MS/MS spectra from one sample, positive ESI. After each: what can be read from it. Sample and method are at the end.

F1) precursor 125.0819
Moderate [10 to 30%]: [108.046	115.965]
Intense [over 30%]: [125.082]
Composition C5H9N4+; not identified further. This scan alone may not settle the call. RT 10.7 min.

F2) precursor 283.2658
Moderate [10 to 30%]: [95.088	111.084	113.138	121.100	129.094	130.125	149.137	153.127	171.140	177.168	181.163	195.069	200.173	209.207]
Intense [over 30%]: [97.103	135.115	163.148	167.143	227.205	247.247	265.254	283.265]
Best ion formula, uncertain: C18H35O2+. Some main peaks are unassigned, so the spectrum may be mixed. RT 10.5 min.

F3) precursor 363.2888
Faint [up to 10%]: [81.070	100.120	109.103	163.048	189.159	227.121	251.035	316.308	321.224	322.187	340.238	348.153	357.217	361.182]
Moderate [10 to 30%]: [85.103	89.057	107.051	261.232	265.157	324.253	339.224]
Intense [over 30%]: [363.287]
Best ion formula, uncertain: C21H40NaO3+. Another ion of the same compound would help confirm this. RT 10.5 min.

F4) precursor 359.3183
Faint [up to 10%]: [125.134	137.130	139.148	141.167	151.151	155.176	165.163	249.262	250.261	269.280	285.284	343.317]
Moderate [10 to 30%]: [81.069 [C6H9+]	85.101 [C6H13+]	95.086 [C7H11+]	97.101 [C7H13+]	109.104	123.117 [C9H15+]	268.273	342.310]
Intense [over 30%]: [267.271	341.308 [C21H41O3+ loss of H2O]]
Probably MG 18:0, C21H42O4, as [M+H]+. RT 10.6 min.

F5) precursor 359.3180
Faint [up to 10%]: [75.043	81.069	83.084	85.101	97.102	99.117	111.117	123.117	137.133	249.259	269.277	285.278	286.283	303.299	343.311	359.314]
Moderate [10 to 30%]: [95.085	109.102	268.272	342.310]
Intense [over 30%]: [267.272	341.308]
Probably MG 18:0, C21H42O4, as [M+H]+. RT 10.6 min.

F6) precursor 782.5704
Faint [up to 10%]: [95.088	125.001	182.979	185.080	315.201	339.302 [C25H39+]	340.304	372.243	381.291	382.297	425.342	426.363	467.250	597.475	599.503 [C39H67O4+ loss of C5H14NO4P]	603.930	779.522	780.516]
Moderate [10 to 30%]: [424.349]
Intense [over 30%]: [184.076 [C12H10NO+]	423.344 [C26H47O4+]	782.568 [C44H81NO8P+ precursor]]
Tentatively the lipid PC 36:4 (C44H80NO8P, [M+H]+). RT 10.7 min.

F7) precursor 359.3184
Faint [up to 10%]: [81.069 [C6H9+]	83.084 [C6H11+]	85.064	97.103 [C7H13+]	110.105	123.118 [C9H15+]	127.148	137.136	149.130	151.156	165.165	179.181	249.263	268.273	269.279	285.278 [C18H37O2+ loss of C3H6O2]]
Moderate [10 to 30%]: [85.101 [C6H13+]	95.086 [C7H11+]	109.100 [C8H13+]	342.306]
Intense [over 30%]: [267.269 [C18H35O+ loss of C3H8O3]	341.306 [C21H41O3+ loss of H2O]]
Probably MG 18:0, C21H42O4, as [M+H]+. RT 10.6 min.

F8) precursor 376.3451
Faint [up to 10%]: [81.072	83.086 [C6H11+]	112.029	123.116 [C9H15+]	125.106	131.002	153.165 [C11H21+]	167.022	268.273	269.281 [C18H37O+ loss of C3H9NO3]	360.245]
Moderate [10 to 30%]: [85.101 [C6H13+]	95.086 [C7H11+]	109.103	285.280 [C18H37O2+ loss of C3H9NO2]	341.242	342.311	359.253	360.326]
Intense [over 30%]: [267.270 [C18H35O+ loss of C3H11NO3]	341.307 [C21H41O3+ loss of H2O + NH3]	359.320]
Tentatively the lipid MG 18:0 (C21H42O4, [M+NH4]+). RT 10.6 min.

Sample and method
Source: Mus musculus
Instrument: maXis
Preparation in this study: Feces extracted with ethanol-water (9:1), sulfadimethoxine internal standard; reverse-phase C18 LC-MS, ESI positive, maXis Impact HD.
Run details: health: NASH, HCC, CD8KO; genotype: Cd8a knockout; time: 11 months; antibiotics: none; method: reverse phase C18, ESI positive, maXis Impact HD; treatment: high-fat diet; strain: C57Bl/6; extract: ethanol-water (9:1); material: feces
Project: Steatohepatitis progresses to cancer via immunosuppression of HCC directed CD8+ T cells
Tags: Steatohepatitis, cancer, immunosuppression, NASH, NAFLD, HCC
